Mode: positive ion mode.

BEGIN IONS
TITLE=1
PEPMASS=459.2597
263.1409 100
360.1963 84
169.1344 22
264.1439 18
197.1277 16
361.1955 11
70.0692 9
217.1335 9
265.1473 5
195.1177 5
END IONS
Best ion formula, uncertain: C24H35N4O5+. This scan alone may not settle the call. Confidence 0.76. Eluted at 2.4 min.
Assigned peaks: m/z 169.1344 C9H17N2O+; m/z 195.1177 C15H15+; m/z 197.1277 C10H17N2O2+; m/z 217.1335 C13H17N2O+
Candidates for C24H34N4O5 [M+H]+, with the chance of each: CC(C)C(N)C(=O)N1CCCC1C(=O)N1CCCC1C(=O)NC(Cc1ccccc1)C(=O)O (in silico), p=0.07; CC(C)C(NC(=O)C1CCCN1)C(=O)N1CCCC1C(=O)NC(Cc1ccccc1)C(=O)O (in silico), p=0.04; CC(C)C(N)C(=O)N1CCCC1C(=O)NC(Cc1ccccc1)C(=O)N1CCCC1C(=O)O (in silico), p=0.03; other, p=0.86

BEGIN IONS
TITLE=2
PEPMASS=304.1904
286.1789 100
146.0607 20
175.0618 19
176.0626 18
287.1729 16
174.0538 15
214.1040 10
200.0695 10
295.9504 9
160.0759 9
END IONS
Best ion formula, uncertain: C18H26NO3+. Confidence 0.77. Eluted at 4.0 min.
Assigned peaks: m/z 146.0607 C9H8NO+; m/z 160.0759 C10H10NO+; m/z 174.0538 C10H8NO2+; m/z 286.1789 C18H24NO2+

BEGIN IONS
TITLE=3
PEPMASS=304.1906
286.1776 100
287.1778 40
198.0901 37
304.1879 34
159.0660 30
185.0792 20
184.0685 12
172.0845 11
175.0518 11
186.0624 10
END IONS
Best ion formula, uncertain: C18H26NO3+. This scan alone may not settle the call. Eluted at 3.8 min.

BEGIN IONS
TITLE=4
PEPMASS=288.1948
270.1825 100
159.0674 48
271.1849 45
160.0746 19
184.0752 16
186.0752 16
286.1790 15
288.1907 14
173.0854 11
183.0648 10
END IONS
Best ion formula, uncertain: C18H26NO2+. This scan alone may not settle the call. Confidence 0.90. Eluted at 3.7 min.
Assigned peaks: m/z 160.0746 C10H10NO+; m/z 270.1825 C18H24NO+

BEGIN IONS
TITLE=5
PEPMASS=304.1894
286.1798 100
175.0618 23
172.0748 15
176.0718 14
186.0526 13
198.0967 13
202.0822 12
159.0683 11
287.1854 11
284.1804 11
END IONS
Best ion formula, uncertain: C18H26NO3+. Confidence 0.61. Eluted at 3.9 min.
Assigned peaks: m/z 172.0748 C11H10NO+; m/z 176.0718 C10H10NO2+; m/z 286.1798 C18H24NO2+

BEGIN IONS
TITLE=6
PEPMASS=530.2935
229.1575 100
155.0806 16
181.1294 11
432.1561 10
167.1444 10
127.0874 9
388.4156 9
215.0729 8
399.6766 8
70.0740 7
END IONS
[M+H]+ of C27H39N5O6; a weak lead is CCC(C)C(NC(=O)C1CCCN1C(=O)CNC(=O)C1CCCN1C(=O)C(N)Cc1ccccc1)C(=O)O or something close to it. This scan alone may not settle the call. Confidence 0.52. Eluted at 3.0 min.
Assigned peaks: m/z 127.0874 C6H11N2O+; m/z 155.0806 C7H11N2O2+; m/z 167.1444 C11H19O+; m/z 181.1294 C5H17N4O3+; m/z 229.1575 C16H21O+
Candidates for C27H39N5O6 [M+H]+, with the chance of each: CCC(C)C(NC(=O)C1CCCN1C(=O)CNC(=O)C1CCCN1C(=O)C(N)Cc1ccccc1)C(=O)O, p=0.29; CC(C)CC(NC(=O)C1CCCN1C(=O)CNC(=O)C1CCCN1C(=O)C(N)Cc1ccccc1)C(=O)O (in silico), p=0.07; CCC(C)C(NC(=O)C1CCCN1C(=O)C(Cc1ccccc1)NC(=O)C1CCCN1C(=O)CN)C(=O)O, p=0.03; other, p=0.61

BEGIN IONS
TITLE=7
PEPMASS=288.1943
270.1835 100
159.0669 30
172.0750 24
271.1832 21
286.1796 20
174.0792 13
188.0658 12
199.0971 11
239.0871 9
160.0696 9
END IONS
Best ion formula, uncertain: C18H26NO2+. This scan alone may not settle the call. Confidence 0.73. Eluted at 3.6 min.
Assigned peaks: m/z 172.0750 C11H10NO+; m/z 270.1835 C18H24NO+

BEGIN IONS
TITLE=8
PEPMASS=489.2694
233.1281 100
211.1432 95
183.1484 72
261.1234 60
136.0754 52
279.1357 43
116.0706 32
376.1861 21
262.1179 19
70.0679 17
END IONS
[M+H]+ of C25H36N4O6; a weak lead is CC(C)CC(N)C(=O)N1CCCC1C(=O)NC(Cc1ccc(O)cc1)C(=O)N1CCCC1C(=O)O or something close to it. Confidence 0.52. Eluted at 2.4 min.
Assigned peaks: m/z 116.0706 C5H10NO2+; m/z 136.0754 C8H10NO+; m/z 183.1484 C10H19N2O+; m/z 211.1432 C11H19N2O2+; m/z 233.1281 C13H17N2O2+; m/z 261.1234 C14H17N2O3+; m/z 262.1179 C13H16N3O3+
Candidates for C25H36N4O6 [M+H]+, with the chance of each: CC(C)CC(N)C(=O)N1CCCC1C(=O)NC(Cc1ccc(O)cc1)C(=O)N1CCCC1C(=O)O, p=0.34; CCC(C)C(N)C(=O)N1CCCC1C(=O)NC(Cc1ccc(O)cc1)C(=O)N1CCCC1C(=O)O (in silico), p=0.06; other, p=0.60

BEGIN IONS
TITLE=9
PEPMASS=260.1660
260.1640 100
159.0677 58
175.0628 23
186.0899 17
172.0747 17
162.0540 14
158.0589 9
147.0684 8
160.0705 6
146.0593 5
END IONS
Likely calcium adduct ion: CaC15H26N+. Confidence 0.70. Eluted at 3.8 min.

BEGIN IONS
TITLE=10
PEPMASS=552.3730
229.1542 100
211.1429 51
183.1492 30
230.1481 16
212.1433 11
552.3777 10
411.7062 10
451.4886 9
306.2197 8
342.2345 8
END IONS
Best ion formula, uncertain: C28H50N5O6+. Confidence 0.60. Eluted at 3.0 min.
Assigned peaks: m/z 183.1492 C10H19N2O+; m/z 211.1429 C11H19N2O2+; m/z 229.1542 C11H21N2O3+; m/z 230.1481 C10H20N3O3+; m/z 306.2197 C17H28N3O2+; m/z 342.2345 C12H32N5O6+; m/z 552.3777 C28H50N5O6+ (precursor)
Candidates for C28H49N5O6 [M+H]+, with the chance of each: CCC(C)C(N)C(=O)N1CCCC1C(=O)NC(C(=O)N1CCCC1C(=O)NC(C(=O)O)C(C)CC)C(C)CC (in silico), p=0.16; other, p=0.84

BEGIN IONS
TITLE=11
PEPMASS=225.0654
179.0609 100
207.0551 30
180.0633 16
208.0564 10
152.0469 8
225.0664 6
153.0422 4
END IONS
Tentatively phenazine-1-carboxylic acid, O=C(O)c1cccc2nc3ccccc3nc12 (C13H8N2O2, [M+H]+). This scan alone may not settle the call. Confidence 0.64. Eluted at 3.3 min.
Assigned peaks: m/z 179.0609 C12H7N2+; m/z 207.0551 C13H7N2O+; m/z 225.0664 C13H9N2O2+ (precursor)
Candidates for C13H8N2O2 [M+H]+, with the chance of each: phenazine-1-carboxylic acid, O=C(O)c1cccc2nc3ccccc3nc12, p=0.64; other, p=0.36

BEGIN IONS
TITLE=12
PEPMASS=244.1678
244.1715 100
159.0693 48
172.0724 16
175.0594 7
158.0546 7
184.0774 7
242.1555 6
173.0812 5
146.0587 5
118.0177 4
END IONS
Likely formula C16H21NO ([M+H]+, ion C16H22NO+). Confidence 0.81. Eluted at 3.7 min.
Assigned peaks: m/z 146.0587 C9H8NO+; m/z 244.1715 C16H22NO+ (precursor)
Candidates for C16H21NO [M+H]+, with the chance of each: HHQ, CCCCCCCc1cc(=O)c2ccccc2[nH]1, p=0.06; 2-(5-methylhexyl)-1H-quinolin-4-one, CC(C)CCCCc1cc(=O)c2ccccc2[nH]1, p=0.04; 2-hexyl-3-methyl-1H-quinolin-4-one, CCCCCCc1[nH]c2ccccc2c(=O)c1C (in silico), p=0.03; other, p=0.87

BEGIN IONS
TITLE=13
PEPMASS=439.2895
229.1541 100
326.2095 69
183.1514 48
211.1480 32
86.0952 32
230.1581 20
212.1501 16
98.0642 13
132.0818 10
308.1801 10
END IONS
Best ion formula, uncertain: C22H39N4O5+. This scan alone may not settle the call. Confidence 0.68. Eluted at 2.7 min.
Assigned peaks: m/z 86.0952 C5H12N+; m/z 132.0818 C9H10N+; m/z 211.1480 C16H19+; m/z 229.1541 C11H21N2O3+

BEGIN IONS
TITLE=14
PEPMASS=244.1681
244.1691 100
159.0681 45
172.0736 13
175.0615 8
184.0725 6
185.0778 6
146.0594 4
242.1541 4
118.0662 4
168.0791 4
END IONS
Likely HHQ, CCCCCCCc1cc(=O)c2ccccc2[nH]1 (C16H21NO, [M+H]+). Confidence 0.83. Eluted at 3.7 min.
Assigned peaks: m/z 118.0662 C8H8N+; m/z 146.0594 C9H8NO+ (piece *c1cc(=O)c2ccccc2[nH]1); m/z 172.0736 C11H10NO+ (piece *CCc1cc(=O)c2ccccc2[nH]1); m/z 244.1691 C16H22NO+ (precursor)
Candidates for C16H21NO [M+H]+, with the chance of each: HHQ, CCCCCCCc1cc(=O)c2ccccc2[nH]1, p=0.83; other, p=0.17

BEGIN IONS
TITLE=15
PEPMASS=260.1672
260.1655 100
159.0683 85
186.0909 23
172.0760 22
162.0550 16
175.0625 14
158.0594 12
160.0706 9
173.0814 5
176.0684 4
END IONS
Likely calcium adduct ion: CaC15H26N+. Confidence 0.70. Eluted at 3.9 min.

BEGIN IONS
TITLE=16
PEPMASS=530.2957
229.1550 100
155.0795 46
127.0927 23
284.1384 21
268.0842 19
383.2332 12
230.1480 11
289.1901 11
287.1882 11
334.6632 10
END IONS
[M+H]+ of C27H39N5O6; a weak lead is CCC(C)C(NC(=O)C1CCCN1C(=O)CNC(=O)C1CCCN1C(=O)C(N)Cc1ccccc1)C(=O)O or something close to it. Class: Polypeptides. This scan alone may not settle the call. Confidence 0.51. Eluted at 2.4 min.
Assigned peaks: m/z 229.1550 C11H21N2O3+; m/z 230.1480 C10H20N3O3+
Candidates for C27H39N5O6 [M+H]+, with the chance of each: CCC(C)C(NC(=O)C1CCCN1C(=O)CNC(=O)C1CCCN1C(=O)C(N)Cc1ccccc1)C(=O)O, p=0.29; CC(C)CC(NC(=O)C1CCCN1C(=O)CNC(=O)C1CCCN1C(=O)C(N)Cc1ccccc1)C(=O)O (in silico), p=0.07; CCC(C)C(NC(=O)C1CCCN1C(=O)C(Cc1ccccc1)NC(=O)C1CCCN1C(=O)CN)C(=O)O, p=0.03; other, p=0.61

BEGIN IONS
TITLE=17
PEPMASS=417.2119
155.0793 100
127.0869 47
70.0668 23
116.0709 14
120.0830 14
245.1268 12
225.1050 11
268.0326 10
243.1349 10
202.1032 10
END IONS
Likely formula C21H28N4O5 ([M+H]+, ion C21H29N4O5+). This scan alone may not settle the call. Confidence 0.89. Eluted at 2.4 min.
Assigned peaks: m/z 70.0668 C4H8N+; m/z 116.0709 C5H10NO2+; m/z 127.0869 C6H11N2O+; m/z 243.1349 C11H19N2O4+
Candidates for C21H28N4O5 [M+H]+, with the chance of each: NCC(=O)N1CCCC1C(=O)NC(Cc1ccccc1)C(=O)N1CCCC1C(=O)O (in silico), p=0.12; other, p=0.88

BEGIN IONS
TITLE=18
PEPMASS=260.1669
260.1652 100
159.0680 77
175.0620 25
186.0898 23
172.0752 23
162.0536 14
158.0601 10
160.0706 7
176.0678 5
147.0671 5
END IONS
Likely calcium adduct ion: CaC15H26N+. Confidence 0.70. Eluted at 3.9 min.

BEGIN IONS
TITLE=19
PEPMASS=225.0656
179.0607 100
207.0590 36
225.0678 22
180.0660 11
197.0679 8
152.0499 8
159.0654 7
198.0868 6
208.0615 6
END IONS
Likely phenazine-1-carboxylic acid, O=C(O)c1cccc2nc3ccccc3nc12 (C13H8N2O2, [M+H]+). This scan alone may not settle the call. Confidence 0.76. Eluted at 3.3 min.
Assigned peaks: m/z 152.0499 C11H6N+; m/z 179.0607 C12H7N2+; m/z 225.0678 C13H9N2O2+ (precursor)
Candidates for C13H8N2O2 [M+H]+, with the chance of each: phenazine-1-carboxylic acid, O=C(O)c1cccc2nc3ccccc3nc12, p=0.76; other, p=0.24

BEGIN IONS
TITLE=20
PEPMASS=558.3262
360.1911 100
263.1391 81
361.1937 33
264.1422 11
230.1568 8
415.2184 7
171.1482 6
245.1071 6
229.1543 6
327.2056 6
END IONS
Best ion formula, uncertain: C29H44N5O6+. Confidence 0.55. Eluted at 2.7 min.
Assigned peaks: m/z 171.1482 C9H19N2O+; m/z 229.1543 C11H21N2O3+; m/z 245.1071 C17H13N2+; m/z 263.1391 C14H19N2O3+; m/z 415.2184 C23H31N2O5+

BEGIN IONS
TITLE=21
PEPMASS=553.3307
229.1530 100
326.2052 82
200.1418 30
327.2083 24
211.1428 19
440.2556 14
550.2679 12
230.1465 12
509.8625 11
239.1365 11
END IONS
[M+H]+ of C26H44N6O7; a weak lead is CCC(C)C(NC(=O)C(N)CC(N)=O)C(=O)N1CCCC1C(=O)N1CCCC1C(=O)NC(CC(C)C)C(=O)O or something close to it. This scan alone may not settle the call. Confidence 0.51. Eluted at 2.5 min.
Assigned peaks: m/z 200.1418 C14H18N+; m/z 211.1428 C11H19N2O2+; m/z 229.1530 C11H21N2O3+; m/z 440.2556 C25H34N3O4+
Candidates for C26H44N6O7 [M+H]+, with the chance of each: CCC(C)C(NC(=O)C(N)CC(N)=O)C(=O)N1CCCC1C(=O)N1CCCC1C(=O)NC(CC(C)C)C(=O)O, p=0.28; CCC(C)C(NC(=O)C1CCCN1C(=O)C1CCCN1C(=O)C(NC(=O)C(N)CC(N)=O)C(C)CC)C(=O)O (in silico), p=0.08; other, p=0.64

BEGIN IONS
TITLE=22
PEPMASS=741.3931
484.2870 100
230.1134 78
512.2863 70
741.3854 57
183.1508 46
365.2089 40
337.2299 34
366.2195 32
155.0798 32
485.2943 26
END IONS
Best ion formula, uncertain: C36H53N8O9+. Confidence 0.64. Eluted at 2.5 min.
Assigned peaks: m/z 183.1508 C10H19N2O+; m/z 741.3854 C36H53N8O9+ (precursor)
Candidates for C36H52N8O9 [M+H]+, with the chance of each: CCC(C)C(NC(=O)C1CCCN1C(=O)CNC(=O)C1CCCN1C(=O)C(N)Cc1ccccc1)C(=O)N1CCCC1C(=O)NC(CC(N)=O)C(=O)O, p=0.32; other, p=0.68

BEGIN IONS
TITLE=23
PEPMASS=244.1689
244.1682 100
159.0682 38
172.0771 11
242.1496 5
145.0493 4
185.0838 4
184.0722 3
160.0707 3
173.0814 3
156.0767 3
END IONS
Likely HHQ, CCCCCCCc1cc(=O)c2ccccc2[nH]1 (C16H21NO, [M+H]+). This scan alone may not settle the call. Confidence 0.78. Eluted at 3.9 min.
Assigned peaks: m/z 172.0771 C11H10NO+ (piece *CCc1cc(=O)c2ccccc2[nH]1); m/z 244.1682 C16H22NO+ (precursor)
Candidates for C16H21NO [M+H]+, with the chance of each: HHQ, CCCCCCCc1cc(=O)c2ccccc2[nH]1, p=0.78; other, p=0.22

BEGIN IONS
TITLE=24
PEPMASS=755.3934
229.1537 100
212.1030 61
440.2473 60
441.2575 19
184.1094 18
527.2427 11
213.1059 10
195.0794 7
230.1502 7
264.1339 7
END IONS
Likely formula C33H54N8O12 ([M+H]+, ion C33H55N8O12+). Confidence 0.84. Eluted at 2.5 min.
Assigned peaks: m/z 195.0794 C14H11O+; m/z 212.1030 C9H14N3O3+; m/z 230.1502 C10H20N3O3+; m/z 264.1339 C13H18N3O3+

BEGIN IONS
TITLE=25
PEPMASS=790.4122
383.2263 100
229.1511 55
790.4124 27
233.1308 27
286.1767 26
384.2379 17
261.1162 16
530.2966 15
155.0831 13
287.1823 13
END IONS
[M+H]+ of C41H55N7O9; a weak lead is CCC(C)C(NC(=O)C1CCCN1C(=O)CNC(=O)C1CCCN1C(=O)C(Cc1ccccc1)NC(=O)C1CCCN1C(=O)C(N)Cc1ccc(O)cc1)C(=O)O or something close to it. Confidence 0.69. Eluted at 2.9 min.
Assigned peaks: m/z 155.0831 C7H11N2O2+; m/z 790.4124 C41H56N7O9+ (precursor)
Candidates for C41H55N7O9 [M+H]+, with the chance of each: CCC(C)C(NC(=O)C1CCCN1C(=O)CNC(=O)C1CCCN1C(=O)C(Cc1ccccc1)NC(=O)C1CCCN1C(=O)C(N)Cc1ccc(O)cc1)C(=O)O, p=0.69; other, p=0.31

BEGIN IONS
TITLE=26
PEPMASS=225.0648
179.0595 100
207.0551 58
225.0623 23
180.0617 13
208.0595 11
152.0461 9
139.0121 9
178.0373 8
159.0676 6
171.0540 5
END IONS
[M+H]+ of C13H8N2O2; a weak lead is phenazine-1-carboxylic acid, O=C(O)c1cccc2nc3ccccc3nc12 or something close to it. This scan alone may not settle the call. Confidence 0.59. Eluted at 3.2 min.
Assigned peaks: m/z 171.0540 C10H7N2O+; m/z 179.0595 C12H7N2+; m/z 207.0551 C13H7N2O+
Candidates for C13H8N2O2 [M+H]+, with the chance of each: phenazine-1-carboxylic acid, O=C(O)c1cccc2nc3ccccc3nc12, p=0.38; other, p=0.62

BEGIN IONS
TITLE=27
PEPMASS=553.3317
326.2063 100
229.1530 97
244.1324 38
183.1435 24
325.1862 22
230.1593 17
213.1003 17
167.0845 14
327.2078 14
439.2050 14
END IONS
Likely formula C26H44N6O7 ([M+H]+, ion C26H45N6O7+). This scan alone may not settle the call. Confidence 0.72. Eluted at 2.5 min.
Assigned peaks: m/z 167.0845 C13H11+; m/z 229.1530 C11H21N2O3+; m/z 244.1324 C15H18NO2+
Candidates for C26H44N6O7 [M+H]+, with the chance of each: CCC(C)C(NC(=O)C(N)CC(N)=O)C(=O)N1CCCC1C(=O)N1CCCC1C(=O)NC(CC(C)C)C(=O)O, p=0.25; CCC(C)C(NC(=O)C1CCCN1C(=O)C1CCCN1C(=O)C(NC(=O)C(N)CC(N)=O)C(C)CC)C(=O)O (in silico), p=0.07; other, p=0.68

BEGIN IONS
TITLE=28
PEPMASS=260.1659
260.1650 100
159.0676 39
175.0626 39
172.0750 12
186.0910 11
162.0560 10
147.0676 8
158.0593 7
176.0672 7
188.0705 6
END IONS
Likely calcium adduct ion: CaC15H26N+. Confidence 0.70. Eluted at 4.0 min.

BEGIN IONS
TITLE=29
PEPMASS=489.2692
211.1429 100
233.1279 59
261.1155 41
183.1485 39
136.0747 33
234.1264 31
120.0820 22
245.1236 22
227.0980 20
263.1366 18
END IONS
[M+H]+ of C25H36N4O6; a weak lead is CC(C)CC(N)C(=O)N1CCCC1C(=O)NC(Cc1ccc(O)cc1)C(=O)N1CCCC1C(=O)O or something close to it. This scan alone may not settle the call. Confidence 0.52. Eluted at 2.4 min.
Assigned peaks: m/z 120.0820 C8H10N+; m/z 136.0747 C8H10NO+; m/z 183.1485 C10H19N2O+; m/z 211.1429 C11H19N2O2+; m/z 227.0980 C5H15N4O6+; m/z 233.1279 C13H17N2O2+; m/z 245.1236 C9H17N4O4+; m/z 261.1155 C16H13N4+
Candidates for C25H36N4O6 [M+H]+, with the chance of each: CC(C)CC(N)C(=O)N1CCCC1C(=O)NC(Cc1ccc(O)cc1)C(=O)N1CCCC1C(=O)O, p=0.30; CCC(C)C(N)C(=O)N1CCCC1C(=O)NC(Cc1ccc(O)cc1)C(=O)N1CCCC1C(=O)O (in silico), p=0.05; other, p=0.65

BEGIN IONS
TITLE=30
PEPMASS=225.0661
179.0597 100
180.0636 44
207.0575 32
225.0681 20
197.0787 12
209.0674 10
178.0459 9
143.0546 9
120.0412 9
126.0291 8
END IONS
Likely phenazine-1-carboxylic acid, O=C(O)c1cccc2nc3ccccc3nc12 (C13H8N2O2, [M+H]+). This scan alone may not settle the call. Confidence 0.82. Eluted at 3.0 min.
Assigned peaks: m/z 179.0597 C12H7N2+; m/z 207.0575 C13H7N2O+; m/z 225.0681 C13H9N2O2+ (precursor)
Candidates for C13H8N2O2 [M+H]+, with the chance of each: phenazine-1-carboxylic acid, O=C(O)c1cccc2nc3ccccc3nc12, p=0.82; other, p=0.18

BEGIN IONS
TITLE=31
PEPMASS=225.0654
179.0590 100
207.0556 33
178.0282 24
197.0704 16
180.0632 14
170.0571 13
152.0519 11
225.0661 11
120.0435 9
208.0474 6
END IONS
Likely formula C13H8N2O2 ([M+H]+, ion C13H9N2O2+). Confidence 0.86. Eluted at 3.2 min.
Assigned peaks: m/z 120.0435 C7H6NO+; m/z 179.0590 C12H7N2+; m/z 197.0704 C12H9N2O+; m/z 207.0556 C13H7N2O+; m/z 225.0661 C13H9N2O2+ (precursor)
Candidates for C13H8N2O2 [M+H]+, with the chance of each: phenazine-1-carboxylic acid, O=C(O)c1cccc2nc3ccccc3nc12, p=0.39; other, p=0.61

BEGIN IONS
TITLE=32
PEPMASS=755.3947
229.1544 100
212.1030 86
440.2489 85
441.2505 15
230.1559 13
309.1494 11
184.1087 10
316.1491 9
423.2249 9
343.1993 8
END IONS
Likely formula C33H54N8O12 ([M+H]+, ion C33H55N8O12+). Confidence 0.89. Eluted at 2.5 min.
Assigned peaks: m/z 184.1087 C8H14N3O2+; m/z 212.1030 C9H14N3O3+

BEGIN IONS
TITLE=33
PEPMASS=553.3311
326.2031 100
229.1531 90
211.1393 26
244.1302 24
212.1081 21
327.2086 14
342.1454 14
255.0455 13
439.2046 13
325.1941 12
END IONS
[M+H]+ of C26H44N6O7; a weak lead is CCC(C)C(NC(=O)C(N)CC(N)=O)C(=O)N1CCCC1C(=O)N1CCCC1C(=O)NC(CC(C)C)C(=O)O or something close to it. Class: Polypeptides. This scan alone may not settle the call. Confidence 0.51. Eluted at 2.6 min.
Assigned peaks: m/z 211.1393 C6H19N4O4+; m/z 212.1081 C14H14NO+; m/z 229.1531 C11H21N2O3+; m/z 244.1302 C10H18N3O4+; m/z 325.1941 C13H29N2O7+; m/z 326.2031 C11H28N5O6+
Candidates for C26H44N6O7 [M+H]+, with the chance of each: CCC(C)C(NC(=O)C(N)CC(N)=O)C(=O)N1CCCC1C(=O)N1CCCC1C(=O)NC(CC(C)C)C(=O)O, p=0.28; CCC(C)C(NC(=O)C1CCCN1C(=O)C1CCCN1C(=O)C(NC(=O)C(N)CC(N)=O)C(C)CC)C(=O)O (in silico), p=0.08; other, p=0.64

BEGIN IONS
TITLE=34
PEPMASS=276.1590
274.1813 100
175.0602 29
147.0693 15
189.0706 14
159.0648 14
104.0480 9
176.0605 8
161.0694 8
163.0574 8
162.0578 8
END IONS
Best ion formula, uncertain: C16H22NO3+. This scan alone may not settle the call. Some main peaks are unassigned, so the spectrum may be mixed. Eluted at 4.0 min.

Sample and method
Species: Pseudomonas aeruginosa
Instrument: microTOF LC
Study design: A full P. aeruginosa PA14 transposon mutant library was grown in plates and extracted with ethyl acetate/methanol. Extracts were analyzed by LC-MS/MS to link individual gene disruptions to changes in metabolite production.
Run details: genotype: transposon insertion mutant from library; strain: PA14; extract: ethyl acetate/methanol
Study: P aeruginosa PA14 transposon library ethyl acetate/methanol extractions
Tags: proteomics
